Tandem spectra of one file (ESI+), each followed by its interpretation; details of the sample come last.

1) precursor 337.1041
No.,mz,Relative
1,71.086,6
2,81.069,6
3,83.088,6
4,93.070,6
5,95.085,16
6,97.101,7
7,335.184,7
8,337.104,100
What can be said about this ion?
[M+Na]+ of C18H18O5; best candidate, uncertain: Diethylene glycol dibenzoate, O=C(OCCOCCOC(=O)c1ccccc1)c1ccccc1. Another ion of the same compound would help confirm this. Estimated probability 0.69. It comes off at 8.0 min.
Peak assignments: m/z 71.086 C5H11+; m/z 97.101 C7H13+; m/z 337.104 C18H18NaO5+ precursor

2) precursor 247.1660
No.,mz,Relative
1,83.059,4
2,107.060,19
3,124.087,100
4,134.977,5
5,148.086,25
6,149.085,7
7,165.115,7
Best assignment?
Tentative composition C12H19N6+. Estimated probability 0.74. It comes off at 8.4 min.
Peak assignments: m/z 107.060 C6H7N2+; m/z 124.087 C6H10N3+; m/z 148.086 C8H10N3+; m/z 165.115 C8H13N4+

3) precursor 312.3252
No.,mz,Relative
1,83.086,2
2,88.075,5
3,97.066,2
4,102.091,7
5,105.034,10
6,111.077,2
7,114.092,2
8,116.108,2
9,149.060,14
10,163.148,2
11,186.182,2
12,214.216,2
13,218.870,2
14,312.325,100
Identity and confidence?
Tentative composition C20H42NO+. This scan alone may not settle the call. It comes off at 9.1 min.

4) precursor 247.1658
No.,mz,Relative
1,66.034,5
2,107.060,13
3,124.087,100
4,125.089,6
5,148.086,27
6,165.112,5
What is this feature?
Tentative composition C12H19N6+. Estimated probability 0.74. It comes off at 9.4 min.
Peak assignments: m/z 66.034 C4H4N+; m/z 107.060 C6H7N2+; m/z 124.087 C6H10N3+; m/z 148.086 C8H10N3+

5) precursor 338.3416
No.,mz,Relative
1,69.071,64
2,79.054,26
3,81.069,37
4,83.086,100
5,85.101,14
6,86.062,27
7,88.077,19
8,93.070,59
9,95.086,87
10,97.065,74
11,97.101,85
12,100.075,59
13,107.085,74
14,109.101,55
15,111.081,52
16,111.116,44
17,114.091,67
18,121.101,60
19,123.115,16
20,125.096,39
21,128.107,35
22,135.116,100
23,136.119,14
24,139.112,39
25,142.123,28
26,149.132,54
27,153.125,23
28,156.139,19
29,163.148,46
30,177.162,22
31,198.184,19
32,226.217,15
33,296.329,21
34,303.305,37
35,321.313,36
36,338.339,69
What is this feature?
Ion C22H44NO+, likely [M+H]+ of C22H43NO; structure open. Class: Fatty Acyls. Estimated probability 0.96. It comes off at 9.7 min.
Peak assignments: m/z 69.071 C5H9+; m/z 79.054 C6H7+; m/z 81.069 C6H9+; m/z 83.086 C6H11+; m/z 85.101 C6H13+; m/z 86.062 C4H8NO+; m/z 88.077 C4H10NO+; m/z 93.070 C7H9+; m/z 95.086 C7H11+; m/z 97.065 C6H9O+; m/z 97.101 C7H13+; m/z 100.075 C5H10NO+; m/z 107.085 C8H11+; m/z 109.101 C8H13+; m/z 111.081 C7H11O+; m/z 111.116 C8H15+; m/z 114.091 C6H12NO+; m/z 121.101 C9H13+; m/z 125.096 C8H13O+; m/z 128.107 C7H14NO+; m/z 135.116 C10H15+; m/z 139.112 C9H15O+; m/z 142.123 C8H16NO+; m/z 149.132 C11H17+; m/z 156.139 C9H18NO+; m/z 163.148 C12H19+; m/z 198.184 C12H24NO+; m/z 226.217 C14H28NO+; m/z 296.329 C20H42N+; m/z 303.305 C22H39+; m/z 321.313 C22H41O+; m/z 338.339 C22H44NO+ precursor

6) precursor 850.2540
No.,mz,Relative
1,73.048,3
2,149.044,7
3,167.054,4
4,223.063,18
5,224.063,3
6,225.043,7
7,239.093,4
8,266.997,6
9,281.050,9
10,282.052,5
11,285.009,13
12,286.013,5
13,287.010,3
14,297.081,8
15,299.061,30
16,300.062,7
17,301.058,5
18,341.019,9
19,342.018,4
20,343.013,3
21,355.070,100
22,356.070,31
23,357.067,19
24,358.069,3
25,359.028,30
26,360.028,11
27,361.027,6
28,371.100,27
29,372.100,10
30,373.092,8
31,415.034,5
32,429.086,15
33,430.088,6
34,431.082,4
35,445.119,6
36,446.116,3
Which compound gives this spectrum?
Reads as siloxane background ion. Estimated probability 0.95. It comes off at 10.4 min.

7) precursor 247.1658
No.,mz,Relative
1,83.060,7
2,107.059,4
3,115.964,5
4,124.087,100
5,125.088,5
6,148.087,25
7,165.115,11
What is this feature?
Tentative composition C12H19N6+. Estimated probability 0.74. It comes off at 10.8 min.
Peak assignments: m/z 83.060 C4H7N2+; m/z 124.087 C6H10N3+; m/z 148.087 C8H10N3+; m/z 165.115 C8H13N4+

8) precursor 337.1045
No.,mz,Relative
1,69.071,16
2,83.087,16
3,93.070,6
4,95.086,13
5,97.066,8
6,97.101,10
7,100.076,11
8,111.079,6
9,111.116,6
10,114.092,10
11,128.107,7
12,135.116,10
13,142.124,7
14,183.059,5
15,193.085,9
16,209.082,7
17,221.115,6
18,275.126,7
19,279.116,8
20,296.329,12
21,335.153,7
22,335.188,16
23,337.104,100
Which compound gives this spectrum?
Tentative composition C18H18NaO5+. This spectrum alone may not be enough to confirm it. It comes off at 11.3 min.

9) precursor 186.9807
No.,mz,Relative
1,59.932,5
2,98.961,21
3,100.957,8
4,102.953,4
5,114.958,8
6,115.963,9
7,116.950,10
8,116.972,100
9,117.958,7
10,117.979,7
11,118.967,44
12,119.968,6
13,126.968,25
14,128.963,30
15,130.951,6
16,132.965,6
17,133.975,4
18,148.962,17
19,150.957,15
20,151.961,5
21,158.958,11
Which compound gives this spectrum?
Reads as inorganic or metal-containing ion. Estimated probability 0.80. It comes off at 11.3 min.

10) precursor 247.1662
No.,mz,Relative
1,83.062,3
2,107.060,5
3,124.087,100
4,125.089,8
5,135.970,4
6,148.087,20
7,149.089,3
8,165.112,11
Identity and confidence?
Tentative composition C12H19N6+. Estimated probability 0.74. It comes off at 11.4 min.
Peak assignments: m/z 107.060 C6H7N2+; m/z 124.087 C6H10N3+; m/z 148.087 C8H10N3+

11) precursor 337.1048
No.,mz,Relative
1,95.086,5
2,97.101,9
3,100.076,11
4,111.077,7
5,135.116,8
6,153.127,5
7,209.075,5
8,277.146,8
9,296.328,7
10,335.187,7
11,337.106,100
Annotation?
Tentative composition C18H18NaO5+. This spectrum alone may not be enough to confirm it. It comes off at 11.8 min.

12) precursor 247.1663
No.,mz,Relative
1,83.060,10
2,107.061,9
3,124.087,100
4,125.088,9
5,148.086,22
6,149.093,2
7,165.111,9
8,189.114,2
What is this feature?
Tentative composition C12H19N6+. Estimated probability 0.74. It comes off at 11.9 min.
Peak assignments: m/z 83.060 C4H7N2+; m/z 107.061 C6H7N2+; m/z 124.087 C6H10N3+; m/z 148.086 C8H10N3+

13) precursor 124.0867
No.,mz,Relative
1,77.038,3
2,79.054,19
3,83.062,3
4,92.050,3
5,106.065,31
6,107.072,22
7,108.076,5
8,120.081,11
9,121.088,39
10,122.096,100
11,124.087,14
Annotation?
Tentative composition C6H10N3+. Possibly formed in the source. Much of the strong signal is not assigned to this ion. It comes off at 12.1 min.

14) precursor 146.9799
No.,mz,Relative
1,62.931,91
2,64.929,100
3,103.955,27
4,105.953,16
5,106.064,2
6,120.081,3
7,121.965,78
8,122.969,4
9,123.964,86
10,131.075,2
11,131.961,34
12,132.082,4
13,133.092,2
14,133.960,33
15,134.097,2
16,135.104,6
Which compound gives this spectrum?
Reads as inorganic or metal-containing ion. Estimated probability 0.80. It comes off at 12.1 min.

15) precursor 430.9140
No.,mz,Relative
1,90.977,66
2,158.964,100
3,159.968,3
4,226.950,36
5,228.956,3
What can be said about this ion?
Reads as inorganic or metal-containing ion. Estimated probability 0.80. It comes off at 12.2 min.

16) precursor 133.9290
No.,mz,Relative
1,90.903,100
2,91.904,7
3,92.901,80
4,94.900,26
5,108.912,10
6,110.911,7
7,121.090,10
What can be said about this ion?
Reads as inorganic or metal-containing ion. Estimated probability 0.80. It comes off at 12.2 min.

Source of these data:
Mass spectrometer: maXis
Sample: run type: pooled QC
Study: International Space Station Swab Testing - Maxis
Keywords: International Space Station, ISS, Swabs, Test
